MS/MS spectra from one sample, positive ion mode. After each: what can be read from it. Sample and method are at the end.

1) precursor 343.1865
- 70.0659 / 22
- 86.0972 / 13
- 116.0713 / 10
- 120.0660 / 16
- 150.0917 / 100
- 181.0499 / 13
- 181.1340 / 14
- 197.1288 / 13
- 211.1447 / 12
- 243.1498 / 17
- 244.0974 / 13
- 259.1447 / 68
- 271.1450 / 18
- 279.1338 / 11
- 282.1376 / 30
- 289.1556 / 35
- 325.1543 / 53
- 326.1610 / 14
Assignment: Likely formula C16H26N2O6 ([M+H]+, ion C16H27N2O6+). Retention time: 6.9 min.
Peak formulas, by exact mass: 70.0659 C4H8N+; 86.0972 C5H12N+; 116.0713 C5H10NO2+; 120.0660 C4H10NO3+; 150.0917 C9H12NO+; 181.0499 C9H9O4+; 181.1340 C10H17N2O+; 197.1288 C10H17N2O2+; 211.1447 C11H19N2O2+; 243.1498 C15H19N2O+; 244.0974 C14H14NO3+ (C2H13NO3 lost); 259.1447 C15H19N2O2+ (CH8O4 lost); 271.1450 C16H19N2O2+ (H8O4 lost); 289.1556 C16H21N2O3+ (3 H2O lost); 325.1543 C16H23NO6+•; 326.1610 C16H24NO6+ (NH3 lost)

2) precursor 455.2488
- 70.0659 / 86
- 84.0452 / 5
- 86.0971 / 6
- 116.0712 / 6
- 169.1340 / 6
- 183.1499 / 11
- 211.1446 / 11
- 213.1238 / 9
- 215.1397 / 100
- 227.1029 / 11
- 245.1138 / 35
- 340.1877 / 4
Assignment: Tentative composition C21H35N4O7+. Retention time: 6.9 min.
Peak formulas, by exact mass: 70.0659 C4H8N+; 84.0452 C4H6NO+; 86.0971 C5H12N+; 116.0712 C5H10NO2+; 169.1340 C9H17N2O+; 183.1499 C10H19N2O+; 211.1446 C11H19N2O2+; 213.1238 C10H17N2O3+; 215.1397 C10H19N2O3+; 227.1029 C10H15N2O4+; 245.1138 C10H17N2O5+; 340.1877 C16H26N3O5+

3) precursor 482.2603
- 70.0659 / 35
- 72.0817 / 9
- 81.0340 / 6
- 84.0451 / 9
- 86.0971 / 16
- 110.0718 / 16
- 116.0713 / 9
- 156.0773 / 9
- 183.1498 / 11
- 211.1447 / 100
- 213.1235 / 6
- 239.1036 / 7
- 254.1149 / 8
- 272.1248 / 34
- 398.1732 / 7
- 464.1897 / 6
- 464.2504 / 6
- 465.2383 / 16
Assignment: Small ions: 156.0773 C6H10N3O2+, 116.0713 C5H10NO2+, 110.0718 C5H8N3+, 86.0971 C5H12N+, 84.0451 C4H6NO+, 81.0340 C5H5O+, 70.0659 C4H8N+. Candidate ion formulas, none certain: C22H36N5O7+, score 0.35. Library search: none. Retention time: 6.9 min.

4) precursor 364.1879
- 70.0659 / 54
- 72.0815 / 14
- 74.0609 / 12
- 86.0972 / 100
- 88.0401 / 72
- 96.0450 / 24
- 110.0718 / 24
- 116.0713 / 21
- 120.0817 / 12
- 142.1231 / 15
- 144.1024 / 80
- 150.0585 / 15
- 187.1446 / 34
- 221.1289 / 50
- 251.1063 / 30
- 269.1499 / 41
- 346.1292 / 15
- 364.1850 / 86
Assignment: Small ions: 144.1024 C7H14NO2+, 142.1231 C8H16NO+, 120.0817 C8H10N+, 116.0713 C5H10NO2+, 110.0718 C5H8N3+, 96.0450 C5H6NO+, 88.0401 C3H6NO2+, 86.0972 C5H12N+, 74.0609 C3H8NO+, 72.0815 C4H10N+, 70.0659 C4H8N+. Formula: undetermined. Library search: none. Retention time: 7.0 min.

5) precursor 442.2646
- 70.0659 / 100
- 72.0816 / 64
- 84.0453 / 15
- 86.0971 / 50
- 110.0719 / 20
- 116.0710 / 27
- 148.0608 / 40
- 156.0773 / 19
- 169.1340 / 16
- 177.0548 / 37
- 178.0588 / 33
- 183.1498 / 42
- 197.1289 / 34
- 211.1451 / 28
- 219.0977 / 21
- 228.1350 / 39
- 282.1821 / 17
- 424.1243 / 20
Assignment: Tentative composition C20H36N5O6+. Another ion of the same compound would help confirm this. Retention time: 7.0 min.
Peak formulas, by exact mass: 70.0659 C4H8N+; 72.0816 C4H10N+; 84.0453 C4H6NO+; 86.0971 C5H12N+; 110.0719 C5H8N3+; 116.0710 C5H10NO2+; 148.0608 C5H10NO4+; 156.0773 C6H10N3O2+; 169.1340 C9H17N2O+; 177.0548 C10H9O3+; 183.1498 C10H19N2O+; 197.1289 C10H17N2O2+; 211.1451 C11H19N2O2+; 219.0977 C8H15N2O5+; 228.1350 C10H18N3O3+; 282.1821 C14H24N3O3+

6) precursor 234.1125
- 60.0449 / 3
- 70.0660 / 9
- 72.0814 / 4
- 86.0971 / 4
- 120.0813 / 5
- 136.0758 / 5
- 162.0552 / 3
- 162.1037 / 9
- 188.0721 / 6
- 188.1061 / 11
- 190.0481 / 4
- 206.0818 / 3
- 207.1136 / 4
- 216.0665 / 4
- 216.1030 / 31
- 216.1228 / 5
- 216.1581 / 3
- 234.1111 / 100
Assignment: Mass differences fit H2O to 216.1030, C2H4 to 206.0818, C2H6O to 188.0721. Small ions: 162.1037 C9H12N3+, 120.0813 C8H10N+, 86.0971 C5H12N+, 72.0814 C4H10N+, 70.0660 C4H8N+, 60.0449 C2H6NO+. Formula: undetermined. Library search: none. Retention time: 6.9 min.

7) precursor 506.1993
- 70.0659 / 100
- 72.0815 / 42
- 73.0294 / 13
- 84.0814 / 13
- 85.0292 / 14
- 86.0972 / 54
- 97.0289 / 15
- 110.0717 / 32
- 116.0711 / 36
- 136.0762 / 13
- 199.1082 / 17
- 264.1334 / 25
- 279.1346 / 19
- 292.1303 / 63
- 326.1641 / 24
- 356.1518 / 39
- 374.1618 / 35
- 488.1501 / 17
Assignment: Small ions: 136.0762 C8H10NO+, 116.0711 C5H10NO2+, 110.0717 C5H8N3+, 97.0289 C5H5O2+, 86.0972 C5H12N+, 85.0292 C4H5O2+, 84.0814 C5H10N+, 72.0815 C4H10N+, 70.0659 C4H8N+. Formula: undetermined. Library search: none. Retention time: 6.9 min.

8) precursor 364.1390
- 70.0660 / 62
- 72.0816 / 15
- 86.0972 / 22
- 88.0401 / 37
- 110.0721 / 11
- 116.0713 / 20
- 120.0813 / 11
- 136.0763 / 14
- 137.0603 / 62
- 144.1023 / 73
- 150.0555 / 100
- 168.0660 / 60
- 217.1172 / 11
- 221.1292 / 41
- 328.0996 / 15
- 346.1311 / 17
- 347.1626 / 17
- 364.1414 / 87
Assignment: Tentative composition C18H22NO7+. Retention time: 6.9 min.
Peak formulas, by exact mass: 70.0660 C4H8N+; 72.0816 C4H10N+; 86.0972 C5H12N+; 88.0401 C3H6NO2+; 116.0713 C5H10NO2+; 120.0813 C8H10N+; 136.0763 C8H10NO+; 137.0603 C8H9O2+; 144.1023 C7H14NO2+; 150.0555 C8H8NO2+; 168.0660 C8H10NO3+; 346.1311 C18H20NO6+ (H2O lost); 364.1414 precursor

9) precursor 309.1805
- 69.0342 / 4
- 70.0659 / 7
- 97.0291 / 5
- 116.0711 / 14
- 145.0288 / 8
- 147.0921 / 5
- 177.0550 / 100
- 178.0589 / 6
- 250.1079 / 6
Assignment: Tentative composition C16H25N2O4+. Another ion of the same compound would help confirm this. Retention time: 6.9 min.
Peak formulas, by exact mass: 69.0342 C4H5O+; 70.0659 C4H8N+; 97.0291 C5H5O2+; 116.0711 C5H10NO2+; 145.0288 C9H5O2+; 147.0921 C9H11N2+; 177.0550 C10H9O3+; 250.1079 C13H16NO4+ (C3H9N lost)

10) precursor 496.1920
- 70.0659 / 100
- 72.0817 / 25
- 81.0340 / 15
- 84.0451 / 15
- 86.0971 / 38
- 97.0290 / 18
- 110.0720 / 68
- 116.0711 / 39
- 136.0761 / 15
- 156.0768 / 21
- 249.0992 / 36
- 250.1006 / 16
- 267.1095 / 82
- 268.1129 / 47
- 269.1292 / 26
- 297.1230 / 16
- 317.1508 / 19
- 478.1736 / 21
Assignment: Small ions: 156.0768 C6H10N3O2+, 136.0761 C8H10NO+, 116.0711 C5H10NO2+, 110.0720 C5H8N3+, 97.0290 C5H5O2+, 86.0971 C5H12N+, 84.0451 C4H6NO+, 81.0340 C5H5O+, 72.0817 C4H10N+, 70.0659 C4H8N+. Candidate ion formulas, none certain: C22H30N3O10+, score 0.36. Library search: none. Retention time: 6.8 min.

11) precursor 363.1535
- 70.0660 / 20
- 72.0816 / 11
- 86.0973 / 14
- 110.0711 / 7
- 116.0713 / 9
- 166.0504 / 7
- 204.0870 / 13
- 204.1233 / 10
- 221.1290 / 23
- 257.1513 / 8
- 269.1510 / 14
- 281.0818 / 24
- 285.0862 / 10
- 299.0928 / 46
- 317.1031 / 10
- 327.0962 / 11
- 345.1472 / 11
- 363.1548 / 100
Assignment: Small ions: 116.0713 C5H10NO2+, 86.0973 C5H12N+, 72.0816 C4H10N+, 70.0660 C4H8N+. Formula: undetermined. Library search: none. Retention time: 7.1 min.

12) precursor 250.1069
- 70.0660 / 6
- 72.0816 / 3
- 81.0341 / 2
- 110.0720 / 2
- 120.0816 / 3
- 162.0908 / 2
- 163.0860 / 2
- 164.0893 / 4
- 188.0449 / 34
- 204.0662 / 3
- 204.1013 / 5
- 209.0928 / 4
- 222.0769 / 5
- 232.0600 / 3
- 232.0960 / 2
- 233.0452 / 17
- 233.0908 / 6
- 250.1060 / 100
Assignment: Mass differences fit C2H4 to 222.0769. Small ions: 120.0816 C8H10N+, 110.0720 C5H8N3+, 81.0341 C5H5O+, 72.0816 C4H10N+, 70.0660 C4H8N+. Formula: undetermined. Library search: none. Retention time: 6.9 min.

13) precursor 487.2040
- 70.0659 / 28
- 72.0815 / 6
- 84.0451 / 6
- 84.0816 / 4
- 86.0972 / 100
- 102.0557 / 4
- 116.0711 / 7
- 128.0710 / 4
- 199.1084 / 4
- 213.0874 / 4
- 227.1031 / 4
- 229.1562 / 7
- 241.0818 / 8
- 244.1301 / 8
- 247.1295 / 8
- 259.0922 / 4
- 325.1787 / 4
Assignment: Small ions: 116.0711 C5H10NO2+, 86.0972 C5H12N+, 84.0451 C4H6NO+, 72.0815 C4H10N+, 70.0659 C4H8N+. Formula: undetermined. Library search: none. Retention time: 6.9 min.

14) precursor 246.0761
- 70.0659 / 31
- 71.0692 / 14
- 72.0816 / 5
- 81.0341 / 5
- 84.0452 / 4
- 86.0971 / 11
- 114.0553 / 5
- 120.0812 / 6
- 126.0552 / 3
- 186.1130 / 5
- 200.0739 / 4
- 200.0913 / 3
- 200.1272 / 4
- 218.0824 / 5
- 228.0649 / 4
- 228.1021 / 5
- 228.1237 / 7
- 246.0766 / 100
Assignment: Tentative composition C13H12NO4+. Retention time: 6.8 min.

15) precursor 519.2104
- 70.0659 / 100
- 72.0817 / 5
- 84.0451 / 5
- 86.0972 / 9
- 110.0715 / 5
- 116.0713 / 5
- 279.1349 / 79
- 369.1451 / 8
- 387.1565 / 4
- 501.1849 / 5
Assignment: Small ions: 86.0972 C5H12N+, 70.0659 C4H8N+. Formula: undetermined. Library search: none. Retention time: 7.0 min.

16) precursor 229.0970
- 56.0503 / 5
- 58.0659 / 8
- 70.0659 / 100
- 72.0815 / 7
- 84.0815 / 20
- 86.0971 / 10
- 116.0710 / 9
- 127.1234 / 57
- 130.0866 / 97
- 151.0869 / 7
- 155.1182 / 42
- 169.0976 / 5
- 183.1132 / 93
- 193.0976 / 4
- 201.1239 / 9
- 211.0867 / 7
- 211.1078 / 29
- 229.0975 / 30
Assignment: Ion formula C13H13N2O2+; adduct and structure open. Another ion of the same compound would help confirm this. Some main peaks are unassigned, so the spectrum may be mixed. Retention time: 7.0 min.

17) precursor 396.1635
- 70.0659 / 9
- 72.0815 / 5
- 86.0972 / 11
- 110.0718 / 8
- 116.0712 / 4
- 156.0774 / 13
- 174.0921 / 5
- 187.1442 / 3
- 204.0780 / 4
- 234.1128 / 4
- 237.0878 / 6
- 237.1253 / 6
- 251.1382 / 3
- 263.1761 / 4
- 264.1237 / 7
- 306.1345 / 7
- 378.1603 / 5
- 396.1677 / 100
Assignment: Mass differences fit C5H8O4 to 264.1237, C6H10O5 to 234.1128. Small ions: 156.0774 C6H10N3O2+, 116.0712 C5H10NO2+, 110.0718 C5H8N3+, 86.0972 C5H12N+, 72.0815 C4H10N+, 70.0659 C4H8N+. Formula: undetermined. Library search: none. Retention time: 7.0 min.

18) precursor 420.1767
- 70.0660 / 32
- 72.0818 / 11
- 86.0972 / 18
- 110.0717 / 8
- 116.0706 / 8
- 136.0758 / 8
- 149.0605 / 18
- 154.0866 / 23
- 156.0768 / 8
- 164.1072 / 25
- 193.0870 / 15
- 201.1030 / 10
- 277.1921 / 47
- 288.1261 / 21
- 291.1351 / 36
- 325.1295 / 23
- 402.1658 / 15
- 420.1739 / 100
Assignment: Mass differences fit C5H7NO3 to 291.1351. Candidate ion formulas, none certain: C20H26N3O7+, score 0.79. The first would be C20H25N3O7 as [M+H]+. Under C20H26N3O7+: peaks explained: 325.1295 C16H21O7+, 291.1351 C15H19N2O4+, 201.1030 C12H13N2O+, 193.0870 C11H13O3+, 164.1072 C10H14NO+, 156.0768 C6H10N3O2+, 154.0866 C8H12NO2+, 149.0605 C9H9O2+, 136.0758 C8H10NO+, 116.0706 C5H10NO2+, 110.0717 C5H8N3+, 86.0972 C5H12N+, 72.0818 C4H10N+, 70.0660 C4H8N+. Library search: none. Retention time: 7.1 min.

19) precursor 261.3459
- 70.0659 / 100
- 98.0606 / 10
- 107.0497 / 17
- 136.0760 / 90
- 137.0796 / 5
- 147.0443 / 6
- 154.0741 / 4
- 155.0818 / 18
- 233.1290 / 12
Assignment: Formula: undetermined. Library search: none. Retention time: 6.9 min.

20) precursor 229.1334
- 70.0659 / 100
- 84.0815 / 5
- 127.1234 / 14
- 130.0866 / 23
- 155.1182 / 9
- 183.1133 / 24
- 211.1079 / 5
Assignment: Likely formula C14H16N2O ([M+H]+, ion C14H17N2O+). Retention time: 7.0 min.
Peak formulas, by exact mass: 70.0659 C4H8N+; 84.0815 C5H10N+
Structure candidates, most likely first: Nefiracetam, Cc1cccc(C)c1NC(=O)CN1CCCC1=O as [M+H-H2O]+: 6%; (2-methyl-1H-indol-3-yl)-pyrrolidin-2-ylmethanone, Cc1[nH]c2ccccc2c1C(=O)C1CCCN1 as [M+H]+: 5%; other: 89%

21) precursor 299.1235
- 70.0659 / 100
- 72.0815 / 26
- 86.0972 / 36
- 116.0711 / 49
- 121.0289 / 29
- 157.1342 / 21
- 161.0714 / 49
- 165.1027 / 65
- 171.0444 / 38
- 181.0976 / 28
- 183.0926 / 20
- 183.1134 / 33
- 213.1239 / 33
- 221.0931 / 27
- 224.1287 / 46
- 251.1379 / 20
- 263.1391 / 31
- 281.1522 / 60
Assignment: Tentative composition C13H19N2O6+. Retention time: 6.8 min.
Peak formulas, by exact mass: 70.0659 C4H8N+; 72.0815 C4H10N+; 86.0972 C5H12N+; 116.0711 C5H10NO2+; 121.0289 C7H5O2+; 161.0714 C9H9N2O+; 165.1027 C9H13N2O+; 171.0444 C11H7O2+; 181.0976 C9H13N2O2+; 183.0926 C12H11N2+; 183.1134 C9H15N2O2+; 213.1239 C10H17N2O3+ (C3H2O3 lost); 221.0931 C11H13N2O3+ (C2H6O3 lost); 224.1287 C12H18NO3+ (CHNO3 lost)

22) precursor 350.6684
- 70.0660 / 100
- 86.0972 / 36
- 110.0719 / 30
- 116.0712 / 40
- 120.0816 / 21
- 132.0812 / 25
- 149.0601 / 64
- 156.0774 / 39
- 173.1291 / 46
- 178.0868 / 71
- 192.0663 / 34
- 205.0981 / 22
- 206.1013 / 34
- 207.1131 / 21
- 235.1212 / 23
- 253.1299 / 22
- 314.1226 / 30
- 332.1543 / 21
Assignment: Small ions: 132.0812 C9H10N+, 120.0816 C8H10N+, 116.0712 C5H10NO2+, 110.0719 C5H8N3+, 86.0972 C5H12N+, 70.0660 C4H8N+. Formula: undetermined. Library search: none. Retention time: 7.0 min.

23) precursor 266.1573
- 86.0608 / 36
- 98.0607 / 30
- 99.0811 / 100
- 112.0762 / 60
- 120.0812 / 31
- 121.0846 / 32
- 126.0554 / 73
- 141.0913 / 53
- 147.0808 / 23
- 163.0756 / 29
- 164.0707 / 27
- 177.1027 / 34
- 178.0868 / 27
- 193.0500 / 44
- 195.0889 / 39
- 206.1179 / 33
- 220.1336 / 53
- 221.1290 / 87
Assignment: Small ions: 120.0812 C8H10N+, 112.0762 C6H10NO+, 99.0811 C6H11O+, 98.0607 C5H8NO+, 86.0608 C4H8NO+. Formula: undetermined. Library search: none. Retention time: 6.8 min.

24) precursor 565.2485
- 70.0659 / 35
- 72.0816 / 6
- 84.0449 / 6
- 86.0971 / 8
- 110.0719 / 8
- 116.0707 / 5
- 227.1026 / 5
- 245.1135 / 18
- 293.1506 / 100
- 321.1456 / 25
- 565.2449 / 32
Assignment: Small ions: 116.0707 C5H10NO2+, 110.0719 C5H8N3+, 86.0971 C5H12N+, 84.0449 C4H6NO+, 72.0816 C4H10N+, 70.0659 C4H8N+. Formula: undetermined. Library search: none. Retention time: 7.1 min.

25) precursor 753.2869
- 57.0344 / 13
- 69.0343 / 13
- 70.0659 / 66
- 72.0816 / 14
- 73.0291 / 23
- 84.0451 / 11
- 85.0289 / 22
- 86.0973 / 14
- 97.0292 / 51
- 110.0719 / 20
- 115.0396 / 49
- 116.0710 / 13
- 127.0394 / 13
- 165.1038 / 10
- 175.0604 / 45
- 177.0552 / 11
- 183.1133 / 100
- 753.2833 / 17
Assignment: Small ions: 127.0394 C6H7O3+, 116.0710 C5H10NO2+, 115.0396 C5H7O3+, 110.0719 C5H8N3+, 97.0292 C5H5O2+, 86.0973 C5H12N+, 85.0289 C4H5O2+, 84.0451 C4H6NO+, 73.0291 C3H5O2+, 72.0816 C4H10N+, 70.0659 C4H8N+, 69.0343 C4H5O+. Formula: undetermined. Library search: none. Retention time: 6.8 min.

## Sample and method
Source given for the study: cereal vinegar sediment (food)
Instrument: Q Exactive HF-X
Preparation in this study: 100 mg sediment extracted with 80% methanol containing 2-chlorophenylalanine, bead grinding, ultrasonication, centrifugation, 0.22 um filtration. Vanquish UHPLC, HSS T3 column, Q Exactive HF-X, positive mode, DDA HCD.
Method: positive mode, HSS T3, Q Exactive HF-X
Material: cereal vinegar sediment
Extract: 80% methanol
Project: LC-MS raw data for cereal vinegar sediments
